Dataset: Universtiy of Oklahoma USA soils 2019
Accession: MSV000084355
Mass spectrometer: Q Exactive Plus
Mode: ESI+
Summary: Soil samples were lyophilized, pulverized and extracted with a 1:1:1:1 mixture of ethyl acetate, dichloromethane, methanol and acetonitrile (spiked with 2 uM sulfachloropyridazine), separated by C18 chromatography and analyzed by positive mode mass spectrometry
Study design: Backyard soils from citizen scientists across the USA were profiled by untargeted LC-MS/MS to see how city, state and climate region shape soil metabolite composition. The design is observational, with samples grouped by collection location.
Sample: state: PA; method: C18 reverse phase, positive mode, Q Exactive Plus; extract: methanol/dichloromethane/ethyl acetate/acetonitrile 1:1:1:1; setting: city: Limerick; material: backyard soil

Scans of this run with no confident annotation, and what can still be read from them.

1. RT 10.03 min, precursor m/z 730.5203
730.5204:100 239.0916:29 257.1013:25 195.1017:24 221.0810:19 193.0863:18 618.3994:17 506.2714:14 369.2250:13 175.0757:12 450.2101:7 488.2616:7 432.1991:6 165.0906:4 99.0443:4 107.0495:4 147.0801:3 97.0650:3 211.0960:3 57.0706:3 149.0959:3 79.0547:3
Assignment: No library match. No formula scored well. By mass alone: 107.0495 C7H7O+, 99.0443 C5H7O2+, 97.0650 C6H9O+, 79.0547 C6H7+, 57.0706 C4H9+.

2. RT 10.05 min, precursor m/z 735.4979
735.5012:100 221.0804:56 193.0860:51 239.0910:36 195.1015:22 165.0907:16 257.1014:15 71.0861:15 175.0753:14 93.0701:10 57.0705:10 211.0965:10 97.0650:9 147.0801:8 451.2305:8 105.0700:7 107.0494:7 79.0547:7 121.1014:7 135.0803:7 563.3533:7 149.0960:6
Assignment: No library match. Formula candidates: C49H67O5+, score 0.41. By mass alone: 121.1014 C9H13+, 107.0494 C7H7O+, 105.0700 C8H9+, 97.0650 C6H9O+, 93.0701 C7H9+, 79.0547 C6H7+, 71.0861 C5H11+, 57.0705 C4H9+.

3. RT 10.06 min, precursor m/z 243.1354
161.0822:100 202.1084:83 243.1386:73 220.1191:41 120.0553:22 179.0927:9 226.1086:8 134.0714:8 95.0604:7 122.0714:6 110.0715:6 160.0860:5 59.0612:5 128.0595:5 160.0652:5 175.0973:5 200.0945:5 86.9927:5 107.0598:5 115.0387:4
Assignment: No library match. No formula scored well. By mass alone: 161.0822 C8H9N4+, 134.0714 C7H8N3+, 122.0714 C6H8N3+, 120.0553 C6H6N3+, 110.0715 C5H8N3+, 95.0604 C5H7N2+.

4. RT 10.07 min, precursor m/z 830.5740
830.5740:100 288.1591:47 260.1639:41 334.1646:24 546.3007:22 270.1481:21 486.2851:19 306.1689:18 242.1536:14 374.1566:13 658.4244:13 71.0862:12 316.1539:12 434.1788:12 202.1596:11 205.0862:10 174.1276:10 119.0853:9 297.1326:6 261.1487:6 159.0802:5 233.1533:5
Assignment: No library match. No formula scored well. By mass alone: 174.1276 C12H16N+, 119.0853 C9H11+, 71.0862 C5H11+.

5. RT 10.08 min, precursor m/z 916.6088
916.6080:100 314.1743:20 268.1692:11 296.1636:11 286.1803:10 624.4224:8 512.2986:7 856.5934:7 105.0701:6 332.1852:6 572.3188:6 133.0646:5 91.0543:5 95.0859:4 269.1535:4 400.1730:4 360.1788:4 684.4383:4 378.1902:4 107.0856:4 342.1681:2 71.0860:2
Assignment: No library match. No formula scored well. By mass alone: 107.0856 C8H11+, 105.0701 C8H9+, 95.0859 C7H11+, 91.0543 C7H7+, 71.0860 C5H11+.

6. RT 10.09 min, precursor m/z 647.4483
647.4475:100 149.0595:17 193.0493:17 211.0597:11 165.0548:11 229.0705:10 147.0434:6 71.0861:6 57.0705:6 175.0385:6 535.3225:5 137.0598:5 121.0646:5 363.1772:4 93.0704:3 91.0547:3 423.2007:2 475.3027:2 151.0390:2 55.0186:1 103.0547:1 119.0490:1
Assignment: Best ion formula, uncertain: C36H64NaO8+. Another ion of the same compound would help confirm this. (p = 0.69).
Assigned peaks: m/z 55.0186 C3H3O+; m/z 57.0705 C4H9+; m/z 71.0861 C5H11+; m/z 91.0547 C7H7+; m/z 93.0704 C7H9+; m/z 103.0547 C8H7+; m/z 119.0490 C8H7O+; m/z 121.0646 C8H9O+; m/z 137.0598 C8H9O2+; m/z 147.0434 C9H7O2+; m/z 149.0595 C9H9O2+; m/z 151.0390 C8H7O3+; m/z 165.0548 C9H9O3+; m/z 175.0385 C10H7O3+; m/z 193.0493 C10H9O4+; m/z 211.0597 C10H11O5+; m/z 229.0705 C10H13O6+; m/z 363.1772 C18H28NaO6+; m/z 423.2007 C20H32NaO8+; m/z 475.3027 C26H44NaO6+; m/z 647.4475 precursor

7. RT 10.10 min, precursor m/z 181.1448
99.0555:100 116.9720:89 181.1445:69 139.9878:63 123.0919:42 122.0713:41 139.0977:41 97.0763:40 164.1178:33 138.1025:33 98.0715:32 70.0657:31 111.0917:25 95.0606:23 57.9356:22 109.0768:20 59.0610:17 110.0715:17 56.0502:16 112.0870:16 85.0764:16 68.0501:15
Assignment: Best ion formula, uncertain: C9H17N4+. (p = 0.68).
Assigned peaks: m/z 56.0502 C3H6N+; m/z 59.0610 C2H7N2+; m/z 68.0501 C4H6N+; m/z 70.0657 C4H8N+; m/z 85.0764 C4H9N2+; m/z 95.0606 C5H7N2+; m/z 97.0763 C5H9N2+; m/z 98.0715 C4H8N3+; m/z 109.0768 C6H9N2+; m/z 110.0715 C5H8N3+; m/z 111.0917 C6H11N2+; m/z 112.0870 C5H10N3+; m/z 122.0713 C6H8N3+; m/z 123.0919 C7H11N2+; m/z 138.1025 C7H12N3+; m/z 139.0977 C6H11N4+; m/z 164.1178 C9H14N3+; m/z 181.1445 precursor

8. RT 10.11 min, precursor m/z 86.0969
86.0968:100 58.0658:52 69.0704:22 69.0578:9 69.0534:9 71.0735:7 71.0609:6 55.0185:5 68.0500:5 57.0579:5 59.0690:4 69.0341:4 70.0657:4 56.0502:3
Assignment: C5H12N+; most likely C5H11N as [M+H]+. No structure assigned. Likely class: Organonitrogen compounds. (p = 0.79).
Assigned peaks: m/z 56.0502 C3H6N+; m/z 58.0658 C3H8N+; m/z 69.0704 C5H9+; m/z 70.0657 C4H8N+; m/z 86.0968 precursor
Structure candidates for C5H11N [M+H]+, most likely first: pentan-3-imine, CCC(=N)CC, p=6%; pentan-2-imine, CCCC(C)=N, p=4%; something else, p=90%

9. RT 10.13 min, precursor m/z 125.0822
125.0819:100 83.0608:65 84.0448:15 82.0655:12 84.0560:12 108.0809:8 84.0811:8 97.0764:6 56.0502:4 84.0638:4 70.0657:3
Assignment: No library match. Formula candidates: C5H9N4+, score 0.64. If right, neutral C5H8N4, [M+H]+. Assuming C5H9N4+: peaks explained: 84.0560 C3H6N3+, 83.0608 C4H7N2+, 70.0657 C4H8N+, 56.0502 C3H6N+.

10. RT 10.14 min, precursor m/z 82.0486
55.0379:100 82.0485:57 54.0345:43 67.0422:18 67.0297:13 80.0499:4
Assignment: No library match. No formula scored well. Precursor loses HCN to 55.0379.

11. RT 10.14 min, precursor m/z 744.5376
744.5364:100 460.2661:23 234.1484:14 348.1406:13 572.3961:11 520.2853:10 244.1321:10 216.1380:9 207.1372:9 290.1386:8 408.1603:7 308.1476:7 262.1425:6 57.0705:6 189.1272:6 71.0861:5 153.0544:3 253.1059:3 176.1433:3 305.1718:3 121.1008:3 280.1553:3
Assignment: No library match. No formula scored well. By mass alone: 121.1008 C9H13+, 71.0861 C5H11+, 57.0705 C4H9+.

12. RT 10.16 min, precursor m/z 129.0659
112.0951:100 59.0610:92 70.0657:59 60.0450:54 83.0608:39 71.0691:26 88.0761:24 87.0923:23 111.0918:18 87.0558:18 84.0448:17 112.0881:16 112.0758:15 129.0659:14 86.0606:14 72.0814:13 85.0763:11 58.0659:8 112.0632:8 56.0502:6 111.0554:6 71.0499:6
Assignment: Composition C5H9N2O2+; not identified further. (p = 0.99).
Assigned peaks: m/z 56.0502 C3H6N+; m/z 58.0659 C3H8N+; m/z 59.0610 C2H7N2+; m/z 60.0450 C2H6NO+; m/z 70.0657 C4H8N+; m/z 71.0499 C4H7O+; m/z 83.0608 C4H7N2+; m/z 84.0448 C4H6NO+; m/z 85.0763 C4H9N2+; m/z 86.0606 C4H8NO+; m/z 87.0558 C3H7N2O+; m/z 111.0554 C5H7N2O+; m/z 129.0659 precursor

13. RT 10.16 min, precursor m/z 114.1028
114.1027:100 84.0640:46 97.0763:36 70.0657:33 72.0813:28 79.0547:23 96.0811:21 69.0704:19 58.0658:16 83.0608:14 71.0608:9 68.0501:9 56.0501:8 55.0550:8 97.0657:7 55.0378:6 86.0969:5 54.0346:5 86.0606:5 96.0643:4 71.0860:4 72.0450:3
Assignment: Composition C5H12N3+; not identified further. (p = 0.99).
Assigned peaks: m/z 54.0346 C3H4N+; m/z 55.0550 C4H7+; m/z 56.0501 C3H6N+; m/z 58.0658 C3H8N+; m/z 68.0501 C4H6N+; m/z 70.0657 C4H8N+; m/z 71.0608 C3H7N2+; m/z 72.0813 C4H10N+; m/z 83.0608 C4H7N2+; m/z 97.0763 C5H9N2+; m/z 114.1027 precursor

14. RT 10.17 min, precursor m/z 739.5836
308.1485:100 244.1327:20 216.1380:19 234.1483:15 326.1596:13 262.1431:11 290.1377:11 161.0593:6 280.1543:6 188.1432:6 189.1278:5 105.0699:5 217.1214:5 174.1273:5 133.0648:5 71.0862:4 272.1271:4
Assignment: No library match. No formula scored well. By mass alone: 174.1273 C12H16N+, 105.0699 C8H9+.

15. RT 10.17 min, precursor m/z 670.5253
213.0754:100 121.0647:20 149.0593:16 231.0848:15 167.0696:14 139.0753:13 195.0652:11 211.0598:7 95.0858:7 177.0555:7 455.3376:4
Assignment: C38H72NO8+; most likely C38H68O8 as [M+NH4]+. No structure assigned. (p = 0.89).
Assigned peaks: m/z 95.0858 C7H11+; m/z 121.0647 C8H9O+; m/z 139.0753 C8H11O2+; m/z 149.0593 C9H9O2+; m/z 167.0696 C9H11O3+; m/z 177.0555 C10H9O3+; m/z 195.0652 C10H11O4+; m/z 211.0598 C10H11O5+; m/z 213.0754 C10H13O5+; m/z 455.3376 C26H47O6+

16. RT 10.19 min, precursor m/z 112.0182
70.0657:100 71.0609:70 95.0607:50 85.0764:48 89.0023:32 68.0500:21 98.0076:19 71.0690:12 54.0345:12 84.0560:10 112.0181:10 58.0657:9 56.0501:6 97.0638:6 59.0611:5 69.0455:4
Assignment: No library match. No formula scored well.

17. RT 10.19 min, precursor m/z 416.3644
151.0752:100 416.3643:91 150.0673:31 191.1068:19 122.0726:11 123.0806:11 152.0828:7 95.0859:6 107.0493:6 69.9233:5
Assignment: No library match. No formula scored well. By mass alone: 123.0806 C8H11O+, 107.0493 C7H7O+, 95.0859 C7H11+.

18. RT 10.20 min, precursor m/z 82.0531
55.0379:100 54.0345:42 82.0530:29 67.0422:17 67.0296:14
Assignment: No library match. No formula scored well. By mass alone: 67.0296 C3H3N2+, 54.0345 C3H4N+.

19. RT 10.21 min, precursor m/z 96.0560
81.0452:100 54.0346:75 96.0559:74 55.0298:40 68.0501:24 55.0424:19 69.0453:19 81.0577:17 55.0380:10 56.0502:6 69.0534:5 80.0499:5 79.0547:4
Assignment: Best ion formula, uncertain: C4H6N3+. (p = 0.70).
Assigned peaks: m/z 54.0346 C3H4N+; m/z 55.0298 C2H3N2+; m/z 56.0502 C3H6N+; m/z 69.0453 C3H5N2+; m/z 96.0559 precursor
Structure candidates for C4H5N3 [M+H]+, most likely first: 2-aminopyrimidine, Nc1ncccn1, p=14%; something else, p=86%

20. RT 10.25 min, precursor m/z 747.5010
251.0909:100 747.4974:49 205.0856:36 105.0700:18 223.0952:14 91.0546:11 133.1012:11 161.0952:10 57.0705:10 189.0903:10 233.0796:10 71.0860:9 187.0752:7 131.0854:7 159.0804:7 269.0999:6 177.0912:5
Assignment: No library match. No formula scored well. By mass alone: 133.1012 C10H13+, 131.0854 C10H11+, 105.0700 C8H9+, 91.0546 C7H7+, 71.0860 C5H11+, 57.0705 C4H9+.

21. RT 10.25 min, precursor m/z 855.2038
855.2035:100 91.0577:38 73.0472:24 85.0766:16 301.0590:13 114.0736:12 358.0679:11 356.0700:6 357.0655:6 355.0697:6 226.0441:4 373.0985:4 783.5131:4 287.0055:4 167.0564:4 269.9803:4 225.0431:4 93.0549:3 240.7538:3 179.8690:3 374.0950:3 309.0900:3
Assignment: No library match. No formula scored well. By mass alone: 93.0549 C3H9O3+, 85.0766 C4H9N2+.

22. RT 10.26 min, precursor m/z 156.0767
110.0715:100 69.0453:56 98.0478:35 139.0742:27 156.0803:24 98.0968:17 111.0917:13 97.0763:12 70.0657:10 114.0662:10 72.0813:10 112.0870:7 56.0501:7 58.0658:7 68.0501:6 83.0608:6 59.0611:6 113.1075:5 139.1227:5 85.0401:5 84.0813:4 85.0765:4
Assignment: [M+H]+ of C6H9N3O2, probably histidine, NC(Cc1c[nH]cn1)C(=O)O. (p = 0.76).
Assigned peaks: m/z 56.0501 C3H6N+; m/z 58.0658 C3H8N+; m/z 59.0611 C2H7N2+; m/z 68.0501 C4H6N+; m/z 69.0453 C3H5N2+; m/z 70.0657 C4H8N+; m/z 72.0813 C4H10N+; m/z 83.0608 C4H7N2+; m/z 84.0813 C5H10N+; m/z 85.0401 C3H5N2O+; m/z 85.0765 C4H9N2+; m/z 97.0763 C5H9N2+; m/z 110.0715 C5H8N3+ histidine immonium; m/z 112.0870 C5H10N3+; m/z 114.0662 C4H8N3O+; m/z 139.0742 C6H9N3O+•
Structure candidates for C6H9N3O2 [M+H]+, most likely first: histidine, NC(Cc1c[nH]cn1)C(=O)O, p=76%; something else, p=24%
